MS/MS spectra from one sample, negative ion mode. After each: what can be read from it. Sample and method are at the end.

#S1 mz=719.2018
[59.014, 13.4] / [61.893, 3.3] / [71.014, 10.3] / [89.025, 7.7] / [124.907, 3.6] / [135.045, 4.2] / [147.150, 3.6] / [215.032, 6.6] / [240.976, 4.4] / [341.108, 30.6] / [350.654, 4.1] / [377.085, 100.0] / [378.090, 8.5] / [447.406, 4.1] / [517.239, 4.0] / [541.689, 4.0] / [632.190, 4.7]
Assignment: Fragments with one fitting formula: 89.025 C3H5O3-, 71.014 C3H3O2-, 59.014 C2H3O2-. CE 27.5.

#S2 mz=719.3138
[59.014, 100.0] C2H3O2- / [71.014, 15.9] C3H3O2- / [73.029, 3.6] / [85.030, 6.1] C4H5O2- / [87.009, 4.6] C3H3O3- / [89.024, 6.7] C3H5O3- / [99.009, 1.7] / [101.024, 9.3] C4H5O3- / [113.025, 6.1] C5H5O3- / [119.050, 1.8] / [134.037, 1.9] / [135.045, 7.3] C8H7O2- / [136.017, 2.0] / [149.009, 4.4] C4H5O6- / [150.033, 3.2] / [151.040, 3.3] / [161.046, 6.7] C6H9O5- / [163.040, 2.3] / [165.056, 4.7] C9H9O3- / [179.035, 2.9] / [179.056, 2.4] / [193.051, 1.8] / [195.067, 3.0] / [241.051, 2.7] / [247.119, 14.7] C11H19O6- / [256.075, 1.9] / [271.097, 4.0] / [289.129, 10.9] C13H21O7-
Assignment: Ion formula probably C33H51O17-. Confidence 0.81. CE 27.5.

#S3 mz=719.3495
[59.014, 25.2] C2H3O2- / [61.988, 9.8] / [69.035, 4.3] C4H5O- / [71.014, 12.8] C3H3O2- / [83.050, 4.9] C5H7O- / [85.030, 4.3] C4H5O2- / [87.009, 8.2] C3H3O3- / [89.025, 6.8] C3H5O3- / [101.025, 8.1] C4H5O3- / [112.988, 8.0] C4HO4- / [113.024, 4.5] C5H5O3- / [135.045, 19.7] C8H7O2- / [137.024, 6.2] C7H5O3- / [145.087, 4.4] C7H13O3- / [149.009, 5.6] C4H5O6- / [163.112, 5.0] C11H15O- / [179.035, 8.3] C9H7O4- / [179.108, 5.9] C11H15O2- / [197.118, 68.3] C11H17O3- / [198.122, 5.1] / [209.118, 57.3] C12H17O3- / [210.122, 4.1] / [241.108, 4.7] / [543.318, 17.8] C28H47O10- (C6H8O6 lost) / [587.307, 8.3] / [687.323, 100.0] C33H51O15- (CH4O lost) / [688.327, 23.1] / [719.346, 20.6] precursor
Assignment: Ion formula probably C34H55O16-. Confidence 0.59. CE 27.5.

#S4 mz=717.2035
[59.014, 10.6] C2H3O2- / [87.009, 8.9] C3H3O3- / [103.004, 3.3] / [112.988, 2.0] / [121.030, 1.9] / [130.998, 1.4] / [133.030, 1.4] / [134.037, 30.6] C8H6O2-• / [135.043, 1.3] / [137.025, 6.5] C7H5O3- / [139.040, 2.1] / [149.009, 4.9] C4H5O6- / [149.024, 2.0] / [149.061, 12.6] C9H9O2- / [150.032, 5.3] / [165.056, 4.6] C9H9O3- / [178.027, 22.2] C9H6O4-• / [179.033, 1.9] / [193.051, 100.0] C10H9O4- / [194.054, 5.6] / [195.066, 3.2] / [207.066, 1.2] / [341.101, 1.7] / [389.126, 2.4] / [443.134, 1.3] / [537.176, 4.8] / [585.198, 11.1] C30H33O12- (C4H4O5 lost) / [586.201, 2.5]
Assignment: Ion C34H37O17-, likely [M-H]- of C34H38O17; structure open. Confidence 0.74. CE 27.5.

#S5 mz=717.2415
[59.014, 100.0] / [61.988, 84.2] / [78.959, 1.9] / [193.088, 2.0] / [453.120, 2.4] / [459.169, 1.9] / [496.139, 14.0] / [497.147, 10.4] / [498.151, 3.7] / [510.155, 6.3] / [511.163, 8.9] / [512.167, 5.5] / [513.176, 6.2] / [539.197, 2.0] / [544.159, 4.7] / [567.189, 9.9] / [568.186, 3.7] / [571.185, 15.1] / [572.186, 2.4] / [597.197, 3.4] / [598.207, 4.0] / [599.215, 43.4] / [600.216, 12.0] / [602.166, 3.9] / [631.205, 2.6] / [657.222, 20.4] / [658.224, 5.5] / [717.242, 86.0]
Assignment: Losses from the precursor: C2H4O2 to 657.222, C6H10O4 to 571.185. Fragments with one fitting formula: 59.014 C2H3O2-. CE 27.5.

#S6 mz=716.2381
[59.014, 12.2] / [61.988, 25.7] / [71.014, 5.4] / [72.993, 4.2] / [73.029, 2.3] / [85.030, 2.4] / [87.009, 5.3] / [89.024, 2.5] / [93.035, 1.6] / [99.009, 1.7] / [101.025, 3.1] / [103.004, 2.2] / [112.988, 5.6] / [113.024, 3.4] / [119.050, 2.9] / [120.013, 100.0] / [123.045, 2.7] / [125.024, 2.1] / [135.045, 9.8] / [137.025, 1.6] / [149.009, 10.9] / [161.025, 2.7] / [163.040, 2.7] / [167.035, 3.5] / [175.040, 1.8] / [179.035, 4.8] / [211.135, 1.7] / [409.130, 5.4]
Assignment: Fragments with one fitting formula: 87.009 C3H3O3-, 71.014 C3H3O2-, 59.014 C2H3O2-. CE 27.5.

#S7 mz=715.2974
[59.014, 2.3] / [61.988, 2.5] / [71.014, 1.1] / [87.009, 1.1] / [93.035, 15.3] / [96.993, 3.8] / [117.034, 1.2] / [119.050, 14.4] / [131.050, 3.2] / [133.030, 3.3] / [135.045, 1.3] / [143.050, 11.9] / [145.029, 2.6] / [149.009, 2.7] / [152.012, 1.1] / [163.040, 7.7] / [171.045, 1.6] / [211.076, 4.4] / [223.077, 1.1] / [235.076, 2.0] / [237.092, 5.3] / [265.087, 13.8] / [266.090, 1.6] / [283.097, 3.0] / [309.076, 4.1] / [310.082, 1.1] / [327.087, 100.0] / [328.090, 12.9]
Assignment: Fragments with one fitting formula: 143.050 C10H7O-, 119.050 C8H7O-, 93.035 C6H5O-. Often a marker: 93.035 (phenolate); isomers are possible. CE 27.5.

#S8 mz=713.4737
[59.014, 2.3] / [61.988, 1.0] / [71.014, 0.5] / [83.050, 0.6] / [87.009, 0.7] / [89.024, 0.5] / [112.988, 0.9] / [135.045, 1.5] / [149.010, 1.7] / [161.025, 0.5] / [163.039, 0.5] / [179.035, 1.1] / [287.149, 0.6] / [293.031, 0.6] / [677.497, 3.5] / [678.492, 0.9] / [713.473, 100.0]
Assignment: Fragments with one fitting formula: 89.024 C3H5O3-, 87.009 C3H3O3-, 83.050 C5H7O-, 71.014 C3H3O2-, 59.014 C2H3O2-. CE 27.5.

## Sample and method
Species named by the depositors: Pterocarpus macrocarpus
MS platform: Q Exactive
Title: Reference metabolome of Pterocarpus macrocarpus, several tissues, redundant spectra removed
